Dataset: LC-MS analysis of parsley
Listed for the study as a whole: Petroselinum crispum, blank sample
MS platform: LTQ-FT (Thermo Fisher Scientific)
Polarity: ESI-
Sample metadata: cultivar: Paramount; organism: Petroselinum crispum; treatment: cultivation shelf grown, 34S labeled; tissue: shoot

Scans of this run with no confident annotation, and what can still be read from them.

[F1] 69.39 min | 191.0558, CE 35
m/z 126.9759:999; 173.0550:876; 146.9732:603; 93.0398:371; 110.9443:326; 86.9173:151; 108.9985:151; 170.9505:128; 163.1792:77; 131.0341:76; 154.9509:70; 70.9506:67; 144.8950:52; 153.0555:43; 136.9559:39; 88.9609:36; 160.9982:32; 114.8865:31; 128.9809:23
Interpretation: Tentative composition C7H11O6-. Some main peaks are unassigned, so the spectrum may be mixed. The spectrum may be mixed.

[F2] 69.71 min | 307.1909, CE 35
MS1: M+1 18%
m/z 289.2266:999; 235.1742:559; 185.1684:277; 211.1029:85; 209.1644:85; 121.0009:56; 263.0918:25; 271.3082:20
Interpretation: Tentative composition C18H27O4-. A better scan would help confirm this. Some main peaks are unassigned, so the spectrum may be mixed.

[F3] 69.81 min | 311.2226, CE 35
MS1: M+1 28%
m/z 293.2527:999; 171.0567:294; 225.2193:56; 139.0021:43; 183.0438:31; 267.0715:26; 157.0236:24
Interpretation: Tentative composition C18H31O4-. Some main peaks are unassigned, so the spectrum may be mixed.

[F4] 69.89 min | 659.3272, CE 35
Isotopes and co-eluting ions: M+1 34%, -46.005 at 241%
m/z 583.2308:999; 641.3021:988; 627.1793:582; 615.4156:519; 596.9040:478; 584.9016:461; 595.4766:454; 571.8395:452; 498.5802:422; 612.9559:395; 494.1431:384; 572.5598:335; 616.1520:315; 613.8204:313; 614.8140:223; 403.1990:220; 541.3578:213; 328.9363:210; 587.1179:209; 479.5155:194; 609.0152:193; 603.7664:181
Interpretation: Tentative composition C32H51O14-. Some main peaks are unassigned, so the spectrum may be mixed.

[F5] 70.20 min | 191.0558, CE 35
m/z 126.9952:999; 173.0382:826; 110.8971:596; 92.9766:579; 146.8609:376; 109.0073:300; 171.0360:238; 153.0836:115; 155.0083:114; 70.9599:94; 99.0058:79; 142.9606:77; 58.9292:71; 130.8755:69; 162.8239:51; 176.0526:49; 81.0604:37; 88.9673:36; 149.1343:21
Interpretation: Tentative composition C7H11O6-. Some main peaks are unassigned, so the spectrum may be mixed. The spectrum may be mixed.

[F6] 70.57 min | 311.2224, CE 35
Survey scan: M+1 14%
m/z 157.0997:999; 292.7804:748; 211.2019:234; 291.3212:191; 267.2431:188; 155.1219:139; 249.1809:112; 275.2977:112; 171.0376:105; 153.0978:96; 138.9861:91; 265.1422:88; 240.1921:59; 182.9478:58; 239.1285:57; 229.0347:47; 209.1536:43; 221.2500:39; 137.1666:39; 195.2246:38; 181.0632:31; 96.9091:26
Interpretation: Tentative composition C18H31O4-. Some main peaks are unassigned, so the spectrum may be mixed.

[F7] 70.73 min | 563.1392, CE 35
m/z 269.0518:999 (C8H13O10-); 431.2281:183; 365.4073:173; 443.2568:39; 401.0885:20
Interpretation: Likely formula C26H28O14 ([M-H]-, ion C26H27O14-). Confidence 0.78. The spectrum may be mixed.
Chance of each structure for C26H28O14 [M-H]-: Apiin, O=c1cc(-c2ccc(O)cc2)oc2cc(OC3OC(CO)C(O)C(O)C3OC3OCC(O)(CO)C3O)cc(O)c12, p=0.29; O=c1cc(-c2ccc(OC3OC(CO)C(OC4OC(CO)C(O)C4O)C(O)C3O)cc2)oc2cc(O)cc(O)c12, p=0.03; other, p=0.68

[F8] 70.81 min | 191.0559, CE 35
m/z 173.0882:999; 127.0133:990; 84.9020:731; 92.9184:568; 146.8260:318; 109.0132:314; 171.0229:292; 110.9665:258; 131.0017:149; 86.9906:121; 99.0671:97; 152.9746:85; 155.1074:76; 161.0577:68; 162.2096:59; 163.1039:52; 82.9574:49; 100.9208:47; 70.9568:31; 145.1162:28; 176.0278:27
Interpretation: Tentative composition C7H11O6-. Some main peaks are unassigned, so the spectrum may be mixed. The spectrum may be mixed.

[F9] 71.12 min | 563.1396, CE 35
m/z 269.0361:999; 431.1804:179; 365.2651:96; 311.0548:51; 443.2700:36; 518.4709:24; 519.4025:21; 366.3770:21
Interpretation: Formula candidates: C18H33N2O14P2- 0.14; C20H28N4O13P- 0.13. The spectrum may be mixed.

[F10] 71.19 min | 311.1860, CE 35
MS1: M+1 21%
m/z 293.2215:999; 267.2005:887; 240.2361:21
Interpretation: Tentative composition C17H27O5-. Some main peaks are unassigned, so the spectrum may be mixed.

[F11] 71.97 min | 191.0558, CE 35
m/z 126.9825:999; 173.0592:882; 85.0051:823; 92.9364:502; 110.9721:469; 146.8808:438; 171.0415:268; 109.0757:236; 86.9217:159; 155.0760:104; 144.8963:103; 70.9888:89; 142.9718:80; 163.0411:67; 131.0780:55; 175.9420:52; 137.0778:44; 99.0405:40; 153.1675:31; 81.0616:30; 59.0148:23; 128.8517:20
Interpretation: Tentative composition C7H11O6-. Some main peaks are unassigned, so the spectrum may be mixed.

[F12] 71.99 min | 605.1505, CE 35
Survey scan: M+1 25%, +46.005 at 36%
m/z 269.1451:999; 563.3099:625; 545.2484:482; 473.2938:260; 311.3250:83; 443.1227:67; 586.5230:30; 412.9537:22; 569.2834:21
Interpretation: Tentative composition C28H29O15-. A better scan would help confirm this. Some main peaks are unassigned, so the spectrum may be mixed.

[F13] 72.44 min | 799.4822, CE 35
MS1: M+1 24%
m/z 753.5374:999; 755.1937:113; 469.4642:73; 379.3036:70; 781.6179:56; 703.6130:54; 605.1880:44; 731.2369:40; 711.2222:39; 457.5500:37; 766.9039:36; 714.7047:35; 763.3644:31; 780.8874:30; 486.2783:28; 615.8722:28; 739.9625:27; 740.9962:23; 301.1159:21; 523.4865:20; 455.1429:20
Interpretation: Tentative composition C42H71O14-. A better scan would help confirm this. Some main peaks are unassigned, so the spectrum may be mixed.

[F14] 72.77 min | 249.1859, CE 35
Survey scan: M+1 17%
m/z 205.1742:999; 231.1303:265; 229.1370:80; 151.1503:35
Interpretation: Tentative composition C16H25O2-. Some main peaks are unassigned, so the spectrum may be mixed.

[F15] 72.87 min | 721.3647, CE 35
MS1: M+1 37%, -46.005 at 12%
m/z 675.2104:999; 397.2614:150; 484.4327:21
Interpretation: Tentative composition C34H57O16-. Some main peaks are unassigned, so the spectrum may be mixed.
